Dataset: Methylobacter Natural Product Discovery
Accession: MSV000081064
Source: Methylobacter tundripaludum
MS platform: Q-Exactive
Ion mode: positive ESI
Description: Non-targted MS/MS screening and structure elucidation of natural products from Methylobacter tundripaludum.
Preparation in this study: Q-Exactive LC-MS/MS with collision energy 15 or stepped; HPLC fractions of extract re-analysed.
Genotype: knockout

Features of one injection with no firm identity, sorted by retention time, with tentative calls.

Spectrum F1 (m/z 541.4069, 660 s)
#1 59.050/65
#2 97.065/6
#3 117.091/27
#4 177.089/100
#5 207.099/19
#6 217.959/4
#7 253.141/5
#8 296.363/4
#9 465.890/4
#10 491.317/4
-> Small ions: 117.091 C6H13O2+, 97.065 C6H9O+, 59.050 C3H7O+. No confident formula. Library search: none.

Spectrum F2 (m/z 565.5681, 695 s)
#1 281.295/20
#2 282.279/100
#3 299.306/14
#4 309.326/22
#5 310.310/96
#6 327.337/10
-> [M+H]+ of C36H72N2O2; probably N-[2-(hexadecanoylamino)ethyl]octadecanamide, CCCCCCCCCCCCCCCCCC(=O)NCCNC(=O)CCCCCCCCCCCCCCC or a near isomer. Class: Fatty Acyls. Confidence 0.73.
Structure candidates for C36H72N2O2 [M+H]+, most likely first: N-[2-(hexadecanoylamino)ethyl]octadecanamide, CCCCCCCCCCCCCCCCCC(=O)NCCNC(=O)CCCCCCCCCCCCCCC: 0.73; none of these: 0.27
Fragment ions: 281.295: C18H37N2+; 282.279: C18H36NO+; 299.306: C18H39N2O+; 309.326: C20H41N2+; 310.310: C20H40NO+; 327.337: C20H43N2O+

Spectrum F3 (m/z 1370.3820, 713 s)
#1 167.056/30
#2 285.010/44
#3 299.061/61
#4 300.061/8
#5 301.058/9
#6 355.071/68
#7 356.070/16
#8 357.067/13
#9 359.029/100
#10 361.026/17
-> Reads as siloxane background ion. Confidence 0.95.

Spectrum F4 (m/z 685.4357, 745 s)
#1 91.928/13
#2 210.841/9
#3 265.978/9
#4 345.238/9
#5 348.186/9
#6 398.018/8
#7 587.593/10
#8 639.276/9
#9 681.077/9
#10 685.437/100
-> The ion is C42H63NaO4P+. Another ion of the same compound would help confirm this.
